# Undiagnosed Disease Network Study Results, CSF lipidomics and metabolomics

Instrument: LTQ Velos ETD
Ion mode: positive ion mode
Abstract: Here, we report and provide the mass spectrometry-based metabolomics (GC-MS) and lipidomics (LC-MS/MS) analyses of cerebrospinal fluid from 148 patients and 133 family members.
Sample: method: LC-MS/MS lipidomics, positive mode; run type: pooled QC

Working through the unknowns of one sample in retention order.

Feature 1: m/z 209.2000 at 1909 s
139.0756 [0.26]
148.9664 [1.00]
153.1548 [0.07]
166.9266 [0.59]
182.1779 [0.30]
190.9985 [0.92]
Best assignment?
Ion formula probably C13H25N2+. A better scan would help confirm this. Some main peaks are unassigned, so the spectrum may be mixed.

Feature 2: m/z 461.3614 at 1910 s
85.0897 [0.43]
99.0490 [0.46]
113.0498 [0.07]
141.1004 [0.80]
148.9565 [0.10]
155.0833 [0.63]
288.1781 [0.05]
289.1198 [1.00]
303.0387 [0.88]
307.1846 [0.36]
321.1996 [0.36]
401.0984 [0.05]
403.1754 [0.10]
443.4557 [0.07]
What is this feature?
Ion formula probably C29H49O4+. This ion alone may not settle the call. Some main peaks are unassigned, so the spectrum may be mixed.

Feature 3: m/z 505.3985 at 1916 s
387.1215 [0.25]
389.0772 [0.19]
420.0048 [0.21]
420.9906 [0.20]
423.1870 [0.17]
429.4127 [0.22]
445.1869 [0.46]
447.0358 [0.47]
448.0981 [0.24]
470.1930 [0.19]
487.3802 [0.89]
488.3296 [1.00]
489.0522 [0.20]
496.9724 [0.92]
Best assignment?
Ion formula probably C30H53N2O4+. A better scan would help confirm this. Some main peaks are unassigned, so the spectrum may be mixed.

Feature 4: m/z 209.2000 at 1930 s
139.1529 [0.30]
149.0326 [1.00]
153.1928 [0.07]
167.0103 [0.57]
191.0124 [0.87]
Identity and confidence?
Ion formula probably C13H25N2+. A better scan would help confirm this. Some main peaks are unassigned, so the spectrum may be mixed.

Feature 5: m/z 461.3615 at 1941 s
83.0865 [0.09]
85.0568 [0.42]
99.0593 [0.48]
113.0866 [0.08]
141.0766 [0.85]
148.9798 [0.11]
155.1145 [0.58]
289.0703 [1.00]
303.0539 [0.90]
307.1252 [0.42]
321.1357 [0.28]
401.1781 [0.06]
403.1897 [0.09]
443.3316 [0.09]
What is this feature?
Ion formula probably C29H49O4+. A better scan would help confirm this. Some main peaks are unassigned, so the spectrum may be mixed.

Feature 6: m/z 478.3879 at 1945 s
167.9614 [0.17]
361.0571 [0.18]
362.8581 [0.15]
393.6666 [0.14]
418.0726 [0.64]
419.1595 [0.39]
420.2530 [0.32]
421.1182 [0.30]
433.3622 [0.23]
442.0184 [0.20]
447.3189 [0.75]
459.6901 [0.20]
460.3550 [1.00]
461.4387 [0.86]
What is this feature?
Ion formula probably C29H52NO4+. Some main peaks are unassigned, so the spectrum may be mixed.

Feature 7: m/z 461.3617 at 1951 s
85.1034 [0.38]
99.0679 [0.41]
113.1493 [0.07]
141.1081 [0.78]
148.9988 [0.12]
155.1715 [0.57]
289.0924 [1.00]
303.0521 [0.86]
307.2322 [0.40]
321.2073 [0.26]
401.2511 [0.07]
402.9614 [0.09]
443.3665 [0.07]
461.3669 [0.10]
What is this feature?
Ion formula probably C29H49O4+. A better scan would help confirm this. Some main peaks are unassigned, so the spectrum may be mixed.

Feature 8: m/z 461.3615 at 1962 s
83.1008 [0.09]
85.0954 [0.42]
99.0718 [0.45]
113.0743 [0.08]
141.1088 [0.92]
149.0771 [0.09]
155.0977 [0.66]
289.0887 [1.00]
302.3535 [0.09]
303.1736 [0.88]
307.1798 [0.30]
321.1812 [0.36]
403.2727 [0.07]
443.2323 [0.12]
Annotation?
Ion formula probably C29H49O4+. A better scan would help confirm this. Some main peaks are unassigned, so the spectrum may be mixed.

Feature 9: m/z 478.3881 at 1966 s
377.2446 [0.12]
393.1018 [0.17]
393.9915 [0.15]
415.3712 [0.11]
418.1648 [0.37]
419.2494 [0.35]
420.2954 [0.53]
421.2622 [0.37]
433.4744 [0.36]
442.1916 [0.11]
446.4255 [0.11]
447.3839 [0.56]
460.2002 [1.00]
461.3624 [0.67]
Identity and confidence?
Ion formula probably C29H52NO4+. Some main peaks are unassigned, so the spectrum may be mixed.

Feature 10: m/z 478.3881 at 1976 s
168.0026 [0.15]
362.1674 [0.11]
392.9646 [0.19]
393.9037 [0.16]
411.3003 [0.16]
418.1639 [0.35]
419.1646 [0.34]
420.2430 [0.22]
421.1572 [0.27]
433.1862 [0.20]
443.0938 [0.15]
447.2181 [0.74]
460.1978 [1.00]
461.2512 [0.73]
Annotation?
Ion formula probably C29H52NO4+. A better scan would help confirm this. Some main peaks are unassigned, so the spectrum may be mixed.

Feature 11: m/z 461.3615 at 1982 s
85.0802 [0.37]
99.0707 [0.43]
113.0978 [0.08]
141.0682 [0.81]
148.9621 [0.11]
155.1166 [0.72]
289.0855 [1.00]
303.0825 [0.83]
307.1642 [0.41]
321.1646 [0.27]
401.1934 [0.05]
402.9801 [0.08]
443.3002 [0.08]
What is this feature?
Ion formula probably C29H49O4+. This ion alone may not settle the call. Some main peaks are unassigned, so the spectrum may be mixed.

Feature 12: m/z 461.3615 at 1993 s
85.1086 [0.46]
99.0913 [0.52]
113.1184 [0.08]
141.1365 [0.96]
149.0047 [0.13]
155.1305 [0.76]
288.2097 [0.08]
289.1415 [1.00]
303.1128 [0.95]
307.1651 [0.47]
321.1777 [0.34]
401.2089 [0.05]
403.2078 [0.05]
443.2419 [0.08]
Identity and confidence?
Ion formula probably C29H49O4+. This ion alone may not settle the call. Some main peaks are unassigned, so the spectrum may be mixed.

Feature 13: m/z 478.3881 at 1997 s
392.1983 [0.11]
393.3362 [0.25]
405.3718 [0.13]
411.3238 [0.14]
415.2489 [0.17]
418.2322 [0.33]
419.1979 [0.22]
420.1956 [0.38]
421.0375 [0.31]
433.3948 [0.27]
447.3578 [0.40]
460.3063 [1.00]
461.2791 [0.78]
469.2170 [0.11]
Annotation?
Ion formula probably C29H52NO4+. A better scan would help confirm this. Some main peaks are unassigned, so the spectrum may be mixed.

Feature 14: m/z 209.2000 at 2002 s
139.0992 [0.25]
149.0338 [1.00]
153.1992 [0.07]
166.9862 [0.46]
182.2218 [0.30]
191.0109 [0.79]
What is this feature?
Ion formula probably C13H25N2+. A better scan would help confirm this. Some main peaks are unassigned, so the spectrum may be mixed.

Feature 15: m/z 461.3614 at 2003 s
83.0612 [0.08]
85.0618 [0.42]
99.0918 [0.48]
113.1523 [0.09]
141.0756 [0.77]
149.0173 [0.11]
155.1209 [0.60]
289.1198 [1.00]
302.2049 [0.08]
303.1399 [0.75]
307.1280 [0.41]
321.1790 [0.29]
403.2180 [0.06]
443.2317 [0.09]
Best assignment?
Ion formula probably C29H49O4+. This ion alone may not settle the call. Some main peaks are unassigned, so the spectrum may be mixed.

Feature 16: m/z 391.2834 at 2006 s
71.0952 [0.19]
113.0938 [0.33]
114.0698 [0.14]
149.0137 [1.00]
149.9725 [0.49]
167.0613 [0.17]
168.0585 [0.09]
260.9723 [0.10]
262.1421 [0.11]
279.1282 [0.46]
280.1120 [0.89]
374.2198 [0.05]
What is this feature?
Ion formula probably C24H39O4+. A better scan would help confirm this. Some main peaks are unassigned, so the spectrum may be mixed.

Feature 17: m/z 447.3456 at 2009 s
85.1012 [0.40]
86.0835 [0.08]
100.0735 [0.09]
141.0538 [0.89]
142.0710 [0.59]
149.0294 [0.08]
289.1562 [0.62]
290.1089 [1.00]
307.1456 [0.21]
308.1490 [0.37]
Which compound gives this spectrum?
Ion formula probably C28H47O4+. A better scan would help confirm this. Some main peaks are unassigned, so the spectrum may be mixed.

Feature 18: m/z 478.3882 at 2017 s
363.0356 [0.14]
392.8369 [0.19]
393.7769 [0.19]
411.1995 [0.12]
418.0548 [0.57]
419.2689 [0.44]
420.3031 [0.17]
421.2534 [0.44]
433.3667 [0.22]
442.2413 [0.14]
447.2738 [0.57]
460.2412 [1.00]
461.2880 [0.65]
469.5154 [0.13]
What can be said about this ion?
Ion formula probably C29H52NO4+. A better scan would help confirm this. Some main peaks are unassigned, so the spectrum may be mixed.

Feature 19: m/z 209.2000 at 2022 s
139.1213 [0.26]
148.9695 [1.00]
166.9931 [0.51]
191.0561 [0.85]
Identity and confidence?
Likely siloxane background ion. A better scan would help confirm this.

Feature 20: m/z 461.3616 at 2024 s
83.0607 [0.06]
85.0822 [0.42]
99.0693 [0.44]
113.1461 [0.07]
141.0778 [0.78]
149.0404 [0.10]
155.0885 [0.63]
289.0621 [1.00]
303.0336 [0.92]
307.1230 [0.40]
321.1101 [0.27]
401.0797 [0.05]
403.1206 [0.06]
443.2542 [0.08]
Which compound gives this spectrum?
Ion formula probably C29H49O4+. This ion alone may not settle the call. Some main peaks are unassigned, so the spectrum may be mixed.

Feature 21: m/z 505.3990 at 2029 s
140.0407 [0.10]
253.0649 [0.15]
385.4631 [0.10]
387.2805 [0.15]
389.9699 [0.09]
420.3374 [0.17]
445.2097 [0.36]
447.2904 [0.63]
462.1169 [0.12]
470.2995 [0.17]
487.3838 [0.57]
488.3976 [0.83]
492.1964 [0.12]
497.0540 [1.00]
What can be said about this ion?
Ion formula probably C30H53N2O4+.
